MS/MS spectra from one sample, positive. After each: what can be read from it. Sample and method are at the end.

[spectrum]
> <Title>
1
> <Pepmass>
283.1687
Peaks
143.0856 3 (C11H11+)
155.0855 7 (C12H11+)
157.1014 3 (C12H13+)
167.0855 4 (C13H11+)
169.1014 4 (C13H13+)
179.0856 5 (C14H11+)
181.1012 9 (C14H13+)
183.1169 27 (C14H15+)
185.0962 5 (C13H13O+ (C6H10O lost))
193.1012 8 (C15H13+ (C4H10O2 lost))
194.1091 5 (C15H14+•)
195.1168 9 (C15H15+ (C4H8O2 lost))
208.1247 8 (C16H16+•)
209.1325 35 (C16H17+ (C3H6O2 lost))
223.1482 26 (C17H19+ (C2H4O2 lost))
224.1556 16 (C17H20+•)
237.1636 8 (C18H21+ (CH2O2 lost))
283.1695 100 (C19H23O2+ precursor)
Call: Best ion formula, uncertain: C19H23O2+. Energy setting: 27.5.

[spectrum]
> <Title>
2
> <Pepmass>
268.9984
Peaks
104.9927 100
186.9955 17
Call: Likely salt cluster ion: C6H9O6Na4+. Energy setting: 27.5.

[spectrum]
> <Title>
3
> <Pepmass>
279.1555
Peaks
61.0293 12 (C2H5O2+)
69.0344 20 (C4H5O+)
81.0344 11 (C5H5O+)
85.0291 91 (C4H5O2+)
91.0549 12 (C7H7+)
93.0705 13 (C7H9+)
97.0290 24 (C5H5O2+)
105.0705 14 (C8H9+)
119.0861 11 (C9H11+)
127.0394 24 (C6H7O3+)
145.0498 47 (C6H9O4+)
145.0647 12 (C10H9O+)
147.0440 19 (C9H7O2+)
149.0235 100 (C8H5O3+)
163.0598 18 (C6H11O5+)
205.0650 15
261.1491 12
279.1595 30
Call: Best ion formula, uncertain: C11H23N2O6+. Energy setting: 27.5.

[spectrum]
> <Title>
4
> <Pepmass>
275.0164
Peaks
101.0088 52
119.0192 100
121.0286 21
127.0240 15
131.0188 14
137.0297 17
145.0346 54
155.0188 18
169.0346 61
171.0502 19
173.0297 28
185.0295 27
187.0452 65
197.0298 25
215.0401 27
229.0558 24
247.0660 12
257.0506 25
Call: No formula scored well. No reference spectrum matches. Energy setting: 27.5.

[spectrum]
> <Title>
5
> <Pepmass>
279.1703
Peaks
57.0708 4
86.0971 100 (C5H12N+)
120.0810 47 (C8H10N+)
149.0234 26 (C8H5O3+)
166.0865 11 (C9H12NO2+)
279.1714 3 (C15H23N2O3+ precursor)
Call: [M+H]+ of C15H22N2O3; a weak lead is H-Leu-Phe-OH, CC(C)CC(N)C(=O)NC(Cc1ccccc1)C(=O)O or something close to it. Likely class: Carboxylic acids and derivatives. Energy setting: 27.5.
Possible structures for C15H22N2O3 [M+H]+ (probability): H-Leu-Phe-OH, CC(C)CC(N)C(=O)NC(Cc1ccccc1)C(=O)O, p=0.51 | H-Ile-Phe, CCC(C)C(N)C(=O)NC(Cc1ccccc1)C(=O)O, p=0.06 | something else, p=0.43

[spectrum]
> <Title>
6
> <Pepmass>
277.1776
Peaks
55.0552 4 (C4H7+)
67.0550 3 (C5H7+)
69.0707 7 (C5H9+)
79.0550 2 (C6H7+)
81.0706 6 (C6H9+)
83.0862 3 (C6H11+)
93.0704 5 (C7H9+)
95.0862 7 (C7H11+)
105.0704 3 (C8H9+)
107.0860 4 (C8H11+)
109.1015 4 (C8H13+)
119.0858 2 (C9H11+)
121.1014 3 (C9H13+)
133.1013 2 (C10H13+)
135.1169 2 (C10H15+)
149.1325 3 (C11H17+)
259.2430 2
277.1777 100 (C15H26NaO3+ precursor)
Call: Best ion formula, uncertain: C15H26NaO3+. Energy setting: 27.5.

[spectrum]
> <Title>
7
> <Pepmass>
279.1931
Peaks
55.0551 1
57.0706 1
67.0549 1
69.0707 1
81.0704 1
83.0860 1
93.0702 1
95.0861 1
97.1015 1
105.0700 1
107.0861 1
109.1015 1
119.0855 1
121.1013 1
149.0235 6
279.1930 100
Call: By mass alone: 109.1015 C8H13+, 97.1015 C7H13+, 95.0861 C7H11+, 83.0860 C6H11+, 81.0704 C6H9+. Tentative formulas, best first: C15H28NaO3+ (74% of fragment height). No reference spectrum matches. Energy setting: 27.5.

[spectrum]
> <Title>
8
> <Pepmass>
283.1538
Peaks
55.0187 57 (C3H3O+)
55.0551 86 (C4H7+)
57.0344 77 (C3H5O+)
67.0551 47 (C5H7+)
79.0549 77 (C6H7+)
81.0342 36 (C5H5O+)
81.0706 67 (C6H9+)
83.0135 48 (C4H3O2+)
83.0498 55 (C5H7O+)
83.0861 43 (C6H11+)
91.0548 52 (C7H7+)
93.0704 100 (C7H9+)
105.0703 45 (C8H9+)
107.0859 48 (C8H11+)
135.1169 48 (C10H15+)
145.1013 58 (C11H13+)
163.1119 93 (C11H15O+)
283.1538 95 (C15H23O5+ precursor)
Call: C15H23O5+; most likely C15H22O5 as [M+H]+. No structure assigned. Energy setting: 27.5.

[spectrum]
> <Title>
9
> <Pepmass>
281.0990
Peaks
119.0354 6 (C5H3N4+)
120.0658 6 (C4H10NO3+)
120.0806 4
123.0794 6
136.0618 100 (C5H6N5+)
150.0774 9 (C6H8N5+)
162.0411 59 (C6H4N5O+)
206.1177 12
281.1017 9 (C10H13N6O4+ precursor)
Call: [M+H]+ of C10H12N6O4; best candidate, uncertain: 3-hydroxy-2-(7H-purin-6-ylcarbamoylamino)butanoic acid, CC(O)C(NC(=O)Nc1ncnc2nc[nH]c12)C(=O)O. Energy setting: 27.5.
Possible structures for C10H12N6O4 [M+H]+ (probability): 3-hydroxy-2-(7H-purin-6-ylcarbamoylamino)butanoic acid, CC(O)C(NC(=O)Nc1ncnc2nc[nH]c12)C(=O)O, p=0.64 | something else, p=0.36

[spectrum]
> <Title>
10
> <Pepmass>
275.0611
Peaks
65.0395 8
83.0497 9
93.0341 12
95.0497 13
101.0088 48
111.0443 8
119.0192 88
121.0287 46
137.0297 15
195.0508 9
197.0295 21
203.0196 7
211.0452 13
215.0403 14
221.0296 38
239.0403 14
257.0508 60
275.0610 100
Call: Precursor loses H2O to 257.0508, 2 H2O to 239.0403, 3 H2O to 221.0296, C2H4O2 to 215.0403. No formula scored well. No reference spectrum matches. Energy setting: 27.5.

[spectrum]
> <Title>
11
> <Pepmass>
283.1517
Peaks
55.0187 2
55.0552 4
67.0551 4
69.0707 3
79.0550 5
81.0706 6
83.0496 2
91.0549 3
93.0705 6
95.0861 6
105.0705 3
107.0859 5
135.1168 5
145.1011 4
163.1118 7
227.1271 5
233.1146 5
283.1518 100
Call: By mass alone: 145.1011 C11H13+, 107.0859 C8H11+, 105.0705 C8H9+, 95.0861 C7H11+, 93.0705 C7H9+, 91.0549 C7H7+, 83.0496 C5H7O+. No formula scored well. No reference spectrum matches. Energy setting: 27.5.

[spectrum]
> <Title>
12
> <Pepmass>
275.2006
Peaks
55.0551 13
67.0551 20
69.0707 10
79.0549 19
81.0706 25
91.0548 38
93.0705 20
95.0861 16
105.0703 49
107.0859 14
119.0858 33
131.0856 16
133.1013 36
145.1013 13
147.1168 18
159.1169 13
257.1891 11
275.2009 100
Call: By mass alone: 159.1169 C12H15+, 147.1168 C11H15+, 145.1013 C11H13+, 133.1013 C10H13+, 131.0856 C10H11+, 119.0858 C9H11+, 107.0859 C8H11+, 105.0703 C8H9+, 95.0861 C7H11+, 93.0705 C7H9+, 91.0548 C7H7+. No formula scored well. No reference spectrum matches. Energy setting: 27.5.

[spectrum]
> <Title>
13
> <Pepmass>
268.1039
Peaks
136.0618 100 (C5H6N5+ protonated adenine)
268.1040 6 (C10H14N5O4+ precursor)
Call: Likely Adenosine, Nc1ncnc2c1ncn2C1OC(CO)C(O)C1O (C10H13N5O4, [M+H]+). Energy setting: 27.5.
Possible structures for C10H13N5O4 [M+H]+ (probability): Adenosine, Nc1ncnc2c1ncn2C1OC(CO)C(O)C1O, p=0.75 | something else, p=0.25

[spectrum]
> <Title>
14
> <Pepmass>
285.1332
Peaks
57.0344 12 (C3H5O+)
61.0293 8 (C2H5O2+)
67.0551 7 (C5H7+)
69.0343 18 (C4H5O+)
79.0549 7 (C6H7+)
81.0341 18 (C5H5O+)
81.0705 8 (C6H9+)
85.0290 100 (C4H5O2+)
91.0396 6 (C3H7O3+)
91.0548 8 (C7H7+)
97.0289 20 (C5H5O2+)
105.0703 13 (C8H9+)
109.0287 7 (C6H5O2+)
119.0857 10 (C9H11+)
127.0391 17 (C6H7O3+)
145.0495 20 (C6H9O4+)
193.1224 10 (C12H17O2+ (C2H4O4 lost))
211.1326 7 (C12H19O3+ (C2H2O3 lost))
Call: [M+H]+ of C14H20O6; probably Phenylethyl 2-Glucoside, OCC1OC(OCCc2ccccc2)C(O)C(O)C1O or a near isomer. Likely class: Organooxygen compounds. Energy setting: 27.5.
Possible structures for C14H20O6 [M+H]+ (probability): Phenylethyl 2-Glucoside, OCC1OC(OCCc2ccccc2)C(O)C(O)C1O, p=0.74 | 6-(hydroxymethyl)-4-(1-phenylethoxy)oxane-2,3,5-triol, CC(OC1C(O)C(O)OC(CO)C1O)c1ccccc1, p=0.05 | something else, p=0.21

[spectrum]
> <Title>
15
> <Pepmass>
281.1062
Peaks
81.0454 13 (C4H5N2+)
82.0532 8
122.0715 21 (C6H8N3+)
123.0793 100 (C6H9N3+•)
136.0618 8
165.0772 7 (C7H9N4O+)
281.1069 75 (C12H17N4O2S+ precursor)
Call: [M+H]+ of C12H16N4O2S; best candidate, uncertain: Cc1ncc(Cn2c(C)c(CCO)sc2=O)c(N)n1. Energy setting: 27.5.
Possible structures for C12H16N4O2S [M+H]+ (probability): Cc1ncc(Cn2c(C)c(CCO)sc2=O)c(N)n1, p=0.66 | something else, p=0.34

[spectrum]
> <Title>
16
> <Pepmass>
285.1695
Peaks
55.0551 24 (C4H7+)
57.0344 49 (C3H5O+)
67.0551 35 (C5H7+)
79.0549 31 (C6H7+)
81.0342 84 (C5H5O+)
81.0706 48 (C6H9+)
83.0862 29 (C6H11+)
85.0290 80 (C4H5O2+)
91.0548 45 (C7H7+)
93.0704 27 (C7H9+)
95.0497 35 (C6H7O+)
105.0703 31 (C8H9+)
119.0858 32 (C9H11+)
147.1169 23 (C11H15+)
175.1119 28 (C12H15O+)
193.1224 100 (C12H17O2+ (C3H8O3 lost))
211.1329 73 (C12H19O3+ (C3H6O2 lost))
285.1691 56 (C15H25O5+ precursor)
Call: C15H25O5+; most likely C15H24O5 as [M+H]+. No structure assigned. Likely class: Fatty Acyls. Energy setting: 27.5.
Possible structures for C15H24O5 [M+H]+ (probability): O=C(CCCCCCCc1ccco1)OCC(O)CO (in silico), p=0.11 | CCC=CCC1C(=O)CCC1CC(=O)OCC(O)CO, p=0.10 | something else, p=0.79

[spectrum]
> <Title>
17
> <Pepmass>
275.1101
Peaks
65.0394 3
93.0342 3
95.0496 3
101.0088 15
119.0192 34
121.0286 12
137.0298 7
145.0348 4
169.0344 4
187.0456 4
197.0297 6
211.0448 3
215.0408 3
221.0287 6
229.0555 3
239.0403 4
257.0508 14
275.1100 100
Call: By mass alone: 95.0496 C6H7O+, 93.0342 C6H5O+. No formula scored well. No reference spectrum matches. Energy setting: 27.5.

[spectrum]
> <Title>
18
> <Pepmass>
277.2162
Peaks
55.0551 25 (C4H7+)
67.0551 55 (C5H7+)
69.0707 20 (C5H9+)
71.0863 18 (C5H11+)
79.0549 60 (C6H7+)
81.0705 52 (C6H9+)
91.0548 33 (C7H7+)
93.0704 91 (C7H9+)
95.0861 41 (C7H11+)
105.0704 29 (C8H9+)
107.0859 46 (C8H11+)
109.1015 16 (C8H13+)
119.0857 19 (C9H11+)
121.1015 25 (C9H13+)
133.1012 17 (C10H13+)
135.1169 25 (C10H15+)
149.1326 19 (C11H17+)
277.2158 100 (C18H29O2+ precursor)
Call: Tentatively the lipid FA 18:3;O (C18H30O3, [M+H-H2O]+). Energy setting: 27.5.

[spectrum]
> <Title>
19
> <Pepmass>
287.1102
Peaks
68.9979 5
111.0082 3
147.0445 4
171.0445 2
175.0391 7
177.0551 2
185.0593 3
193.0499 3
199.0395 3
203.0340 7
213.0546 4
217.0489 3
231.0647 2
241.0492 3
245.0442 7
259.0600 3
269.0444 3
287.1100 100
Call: No formula scored well. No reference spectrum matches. Energy setting: 27.5.

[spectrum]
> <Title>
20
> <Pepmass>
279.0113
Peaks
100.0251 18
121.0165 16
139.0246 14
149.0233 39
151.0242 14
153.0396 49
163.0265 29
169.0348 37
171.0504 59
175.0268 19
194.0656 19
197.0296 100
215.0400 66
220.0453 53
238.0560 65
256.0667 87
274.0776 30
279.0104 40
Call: By mass alone: 149.0233 C8H5O3+. No formula scored well. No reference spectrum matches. Energy setting: 27.5.

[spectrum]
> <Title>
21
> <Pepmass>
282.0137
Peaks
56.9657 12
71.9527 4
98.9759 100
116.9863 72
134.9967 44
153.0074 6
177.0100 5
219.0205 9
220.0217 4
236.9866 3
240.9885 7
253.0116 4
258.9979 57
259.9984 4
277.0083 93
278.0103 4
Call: Likely calcium adduct ion: CaC6H12NO9+. Energy setting: 27.5.

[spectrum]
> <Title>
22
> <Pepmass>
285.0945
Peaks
69.0343 3
91.0549 3
114.0919 3
123.0419 19 (C5H8NaO2+)
161.0601 8 (C10H9O2+)
185.0421 88 (C6H10NaO5+)
191.0335 7
193.0656 4
197.0601 3
206.0833 4
221.0599 4
239.0697 5
239.1182 7
253.0852 8
267.1124 3
285.0946 100 (C11H18NaO7+ precursor)
Call: Best ion formula, uncertain: C11H18NaO7+. Energy setting: 27.5.

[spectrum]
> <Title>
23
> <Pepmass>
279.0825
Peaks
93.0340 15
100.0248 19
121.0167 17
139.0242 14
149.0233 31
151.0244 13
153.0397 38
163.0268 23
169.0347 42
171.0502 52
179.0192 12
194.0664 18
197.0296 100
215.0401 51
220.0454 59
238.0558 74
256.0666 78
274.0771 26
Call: By mass alone: 93.0340 C6H5O+. No formula scored well. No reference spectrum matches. Energy setting: 27.5.

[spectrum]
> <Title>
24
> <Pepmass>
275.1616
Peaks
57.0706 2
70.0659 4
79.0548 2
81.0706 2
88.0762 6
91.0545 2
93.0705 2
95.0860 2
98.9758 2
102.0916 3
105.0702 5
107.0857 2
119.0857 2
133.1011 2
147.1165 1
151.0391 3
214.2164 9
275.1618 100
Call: By mass alone: 133.1011 C10H13+, 119.0857 C9H11+, 107.0857 C8H11+, 105.0702 C8H9+, 102.0916 C5H12NO+, 95.0860 C7H11+, 93.0705 C7H9+, 91.0545 C7H7+, 88.0762 C4H10NO+, 79.0548 C6H7+. No formula scored well. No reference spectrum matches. Energy setting: 27.5.

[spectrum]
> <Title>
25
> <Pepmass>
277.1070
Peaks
67.0551 42 (C5H7+)
69.0342 6 (C4H5O+)
95.0497 100 (C6H7O+)
97.0653 6 (C6H9O+)
135.0442 5 (C8H7O2+)
161.0597 9 (C10H9O2+)
163.0392 13 (C9H7O3+)
165.0549 13 (C9H9O3+)
167.0862 4 (C13H11+)
189.0910 11 (C12H13O2+ (C3H4O3 lost))
195.0806 7 (C14H11O+ (CH6O4 lost))
209.0446 10 (C10H9O5+ (C5H8 lost))
213.0912 11 (C14H13O2+ (CH2O2 + H2O lost))
215.0705 10 (C13H11O3+ (C2H6O2 lost))
217.0860 9 (C13H13O3+ (C2H4O2 lost))
231.1014 7 (C14H15O3+ (CH2O2 lost))
259.0966 55 (C15H15O4+ (H2O lost))
277.1086 12 (C15H17O5+ precursor)
Call: C15H17O5+; most likely C15H16O5 as [M+H]+. No structure assigned. Energy setting: 27.5.

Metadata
Source given for the study: Schisandra chinensis
Mass spectrometer: Q Exactive
Title: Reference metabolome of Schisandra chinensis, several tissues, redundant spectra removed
